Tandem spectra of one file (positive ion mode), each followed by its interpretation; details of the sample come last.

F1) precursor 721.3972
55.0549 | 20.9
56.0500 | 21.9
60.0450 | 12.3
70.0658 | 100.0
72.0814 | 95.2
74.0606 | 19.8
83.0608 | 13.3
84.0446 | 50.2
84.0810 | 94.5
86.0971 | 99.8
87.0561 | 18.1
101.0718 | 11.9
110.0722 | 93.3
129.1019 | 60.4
Small ions: 86.0971 C5H12N+, 84.0810 C5H10N+, 84.0446 C4H6NO+, 72.0814 C4H10N+, 70.0658 C4H8N+. Possible markers: 86.0971 (leucine or isoleucine immonium), 84.0810 (lysine or pipecolate immonium), 84.0446 (glutamate or glutamine fragment). Tentative formulas, best first: C31H57N6O13+, score 0.13. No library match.

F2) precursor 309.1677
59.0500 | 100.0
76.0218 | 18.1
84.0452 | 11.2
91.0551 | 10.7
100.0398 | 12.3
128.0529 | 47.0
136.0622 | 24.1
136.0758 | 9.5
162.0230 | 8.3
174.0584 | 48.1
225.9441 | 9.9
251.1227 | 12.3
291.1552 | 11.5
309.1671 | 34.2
Small ions: 136.0758 C8H10NO+, 136.0622 C5H6N5+, 100.0398 C4H6NO2+, 91.0551 C7H7+, 84.0452 C4H6NO+. Possible markers: 136.0622 (protonated adenine). Formula: undetermined. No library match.

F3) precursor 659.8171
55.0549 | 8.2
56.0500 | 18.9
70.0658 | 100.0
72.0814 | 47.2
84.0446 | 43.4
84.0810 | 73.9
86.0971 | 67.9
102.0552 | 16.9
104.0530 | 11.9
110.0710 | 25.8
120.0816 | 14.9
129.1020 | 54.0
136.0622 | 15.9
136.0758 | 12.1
Small ions: 86.0971 C5H12N+, 84.0810 C5H10N+, 84.0446 C4H6NO+, 72.0814 C4H10N+, 70.0658 C4H8N+. Possible markers: 86.0971 (leucine or isoleucine immonium), 84.0810 (lysine or pipecolate immonium), 84.0446 (glutamate or glutamine fragment). Formula: undetermined. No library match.

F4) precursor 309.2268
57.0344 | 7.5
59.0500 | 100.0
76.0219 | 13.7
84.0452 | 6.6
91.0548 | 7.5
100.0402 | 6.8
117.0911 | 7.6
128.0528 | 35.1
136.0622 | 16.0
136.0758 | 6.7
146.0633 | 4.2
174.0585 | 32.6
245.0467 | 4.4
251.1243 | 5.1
Peaks explained: 117.0911 C6H13O2+, 59.0500 C3H7O+. Tentatively PPG (5), CC(O)COC(C)COC(C)COC(C)COC(C)CO or a related isomer (C15H32O6, [M+H]+). Likely class: Organooxygen compounds.
Possible structures for C15H32O6 [M+H]+ (probability): PPG (5), CC(O)COC(C)COC(C)COC(C)COC(C)CO (43%) | CC(O)COC(C)COCC(C)OCC(C)OCC(C)O (7%) | CC(O)COCC(C)OC(C)COCC(C)OC(C)CO (7%) | not listed (43%)

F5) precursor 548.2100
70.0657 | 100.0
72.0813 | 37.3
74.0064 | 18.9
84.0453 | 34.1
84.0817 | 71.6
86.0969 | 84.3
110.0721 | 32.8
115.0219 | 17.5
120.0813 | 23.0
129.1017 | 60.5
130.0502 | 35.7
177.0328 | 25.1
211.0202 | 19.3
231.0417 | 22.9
Small ions: 130.0502 C5H8NO3+, 86.0969 C5H12N+, 84.0817 C5H10N+, 72.0813 C4H10N+, 70.0657 C4H8N+. Possible markers: 86.0969 (leucine or isoleucine immonium), 84.0817 (lysine or pipecolate immonium), 70.0657 (proline immonium). Formula: undetermined. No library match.

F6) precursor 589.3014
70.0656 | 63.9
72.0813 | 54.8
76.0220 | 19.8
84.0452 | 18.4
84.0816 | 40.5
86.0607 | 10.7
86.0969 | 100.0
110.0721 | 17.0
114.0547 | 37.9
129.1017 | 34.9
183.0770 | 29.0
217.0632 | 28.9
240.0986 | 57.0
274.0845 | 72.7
Tentative composition C33H41N4O6+. This spectrum alone may not be enough to confirm it.
Possible structures for C33H40N4O6 [M+H]+ (probability): C=CC1=C(C)C(=O)NC1Cc1[nH]c(Cc2[nH]c3c(c2C)C(=O)CC3=C2NC(C(=O)O)C(C)C2CCC(=O)O)c(CC)c1C (18%) | C=CC1=C(C)C(=O)NC1Cc1[nH]c(Cc2[nH]c3c(c2C)C(=O)CC3=C2NC(CC(=O)O)C(C)C2CC(=O)O)c(CC)c1C (4%) | CC=C1C(Cc2[nH]c(Cc3[nH]c(CC4=NC(=O)C(CC)=C4C)c(C)c3CCC(=O)O)c(CCC(=O)O)c2C)=NC(=O)C1C (3%) | not listed (75%)

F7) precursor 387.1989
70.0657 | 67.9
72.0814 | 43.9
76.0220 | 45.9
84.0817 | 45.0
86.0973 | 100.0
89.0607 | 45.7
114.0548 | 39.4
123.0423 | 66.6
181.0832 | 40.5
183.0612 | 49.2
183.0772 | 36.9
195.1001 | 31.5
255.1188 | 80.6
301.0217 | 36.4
Small ions: 89.0607 C4H9O2+, 86.0973 C5H12N+, 84.0817 C5H10N+, 72.0814 C4H10N+, 70.0657 C4H8N+. Possible markers: 89.0607 (polyethylene glycol unit), 86.0973 (leucine or isoleucine immonium), 84.0817 (lysine or pipecolate immonium). Formula: undetermined. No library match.

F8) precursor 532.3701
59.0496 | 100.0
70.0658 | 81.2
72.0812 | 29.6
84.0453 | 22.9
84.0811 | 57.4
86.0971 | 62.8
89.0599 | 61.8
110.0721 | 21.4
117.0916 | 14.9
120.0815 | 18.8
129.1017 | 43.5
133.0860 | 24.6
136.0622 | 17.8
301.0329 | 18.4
Small ions: 89.0599 C4H9O2+, 86.0971 C5H12N+, 84.0811 C5H10N+, 70.0658 C4H8N+, 59.0496 C3H7O+. Possible markers: 89.0599 (polyethylene glycol unit), 86.0971 (leucine or isoleucine immonium), 84.0811 (lysine or pipecolate immonium). Formula: undetermined. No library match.

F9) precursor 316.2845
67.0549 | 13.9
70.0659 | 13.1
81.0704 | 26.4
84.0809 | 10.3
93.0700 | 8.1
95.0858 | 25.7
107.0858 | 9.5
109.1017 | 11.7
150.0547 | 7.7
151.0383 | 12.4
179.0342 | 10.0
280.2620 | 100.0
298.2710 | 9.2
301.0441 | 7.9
Peaks explained: 109.1017 C8H13+, 95.0858 C7H11+, 84.0809 C5H10N+, 81.0704 C6H9+, 70.0659 C4H8N+, 67.0549 C5H7+. Tentative composition C18H38NO3+.

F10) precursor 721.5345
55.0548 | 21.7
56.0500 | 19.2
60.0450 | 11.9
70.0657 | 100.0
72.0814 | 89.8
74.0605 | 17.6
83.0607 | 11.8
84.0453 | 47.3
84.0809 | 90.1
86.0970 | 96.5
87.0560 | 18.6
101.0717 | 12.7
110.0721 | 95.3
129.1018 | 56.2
Small ions: 110.0721 C5H8N3+, 86.0970 C5H12N+, 84.0809 C5H10N+, 72.0814 C4H10N+, 70.0657 C4H8N+. Possible markers: 110.0721 (histidine immonium), 86.0970 (leucine or isoleucine immonium), 84.0809 (lysine or pipecolate immonium). Formula: undetermined. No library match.

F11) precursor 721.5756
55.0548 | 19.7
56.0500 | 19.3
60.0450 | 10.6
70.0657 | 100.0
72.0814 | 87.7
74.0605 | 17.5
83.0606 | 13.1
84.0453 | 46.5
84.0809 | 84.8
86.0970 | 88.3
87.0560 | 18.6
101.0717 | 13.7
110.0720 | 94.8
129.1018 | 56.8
Small ions: 110.0720 C5H8N3+, 86.0970 C5H12N+, 84.0809 C5H10N+, 72.0814 C4H10N+, 70.0657 C4H8N+. Possible markers: 110.0720 (histidine immonium), 86.0970 (leucine or isoleucine immonium), 84.0809 (lysine or pipecolate immonium). Formula: undetermined. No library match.

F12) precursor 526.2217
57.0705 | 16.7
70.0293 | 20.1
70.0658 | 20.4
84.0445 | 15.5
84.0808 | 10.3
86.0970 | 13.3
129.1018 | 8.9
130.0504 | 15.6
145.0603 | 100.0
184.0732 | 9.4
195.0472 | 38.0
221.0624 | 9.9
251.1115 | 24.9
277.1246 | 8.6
Small ions: 130.0504 C5H8NO3+, 84.0445 C4H6NO+, 70.0658 C4H8N+, 70.0293 C3H4NO+, 57.0705 C4H9+. Possible markers: 84.0445 (glutamate or glutamine fragment), 70.0658 (proline immonium). Formula: undetermined. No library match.

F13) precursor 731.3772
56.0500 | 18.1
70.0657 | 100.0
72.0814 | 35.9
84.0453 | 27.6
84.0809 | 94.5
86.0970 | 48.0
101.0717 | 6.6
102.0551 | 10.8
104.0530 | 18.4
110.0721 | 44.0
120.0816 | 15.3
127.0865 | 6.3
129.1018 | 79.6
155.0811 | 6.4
Small ions: 110.0721 C5H8N3+, 86.0970 C5H12N+, 84.0809 C5H10N+, 72.0814 C4H10N+, 70.0657 C4H8N+. Possible markers: 110.0721 (histidine immonium), 86.0970 (leucine or isoleucine immonium), 84.0809 (lysine or pipecolate immonium). Formula: undetermined. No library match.

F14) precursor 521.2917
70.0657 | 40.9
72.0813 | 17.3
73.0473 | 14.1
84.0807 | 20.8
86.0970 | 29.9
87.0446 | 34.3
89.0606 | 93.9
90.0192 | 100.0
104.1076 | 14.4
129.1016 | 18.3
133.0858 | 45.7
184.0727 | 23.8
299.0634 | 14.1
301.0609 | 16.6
Small ions: 89.0606 C4H9O2+, 87.0446 C4H7O2+, 86.0970 C5H12N+, 84.0807 C5H10N+, 70.0657 C4H8N+. Possible markers: 89.0606 (polyethylene glycol unit), 84.0807 (lysine or pipecolate immonium), 70.0657 (proline immonium). Formula: undetermined. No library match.

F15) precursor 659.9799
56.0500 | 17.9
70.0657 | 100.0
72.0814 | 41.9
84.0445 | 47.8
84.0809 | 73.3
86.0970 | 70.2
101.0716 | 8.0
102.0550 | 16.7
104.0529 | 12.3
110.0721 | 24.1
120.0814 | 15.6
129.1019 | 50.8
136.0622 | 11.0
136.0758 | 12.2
Small ions: 86.0970 C5H12N+, 84.0809 C5H10N+, 84.0445 C4H6NO+, 72.0814 C4H10N+, 70.0657 C4H8N+. Possible markers: 86.0970 (leucine or isoleucine immonium), 84.0809 (lysine or pipecolate immonium), 84.0445 (glutamate or glutamine fragment). Formula: undetermined. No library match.

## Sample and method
Organism listed for the study: Rattus norvegicus
MS platform: Thermo Q Exactive HF-X Orbitrap
This injection: method: positive ion mode, reversed phase HSS T3; chromatography: Reversed phase; ACQUITY UPLC HSS T3 (100 x 2.1mm,1.8um); material: Rat H9C2 cell line
Dataset: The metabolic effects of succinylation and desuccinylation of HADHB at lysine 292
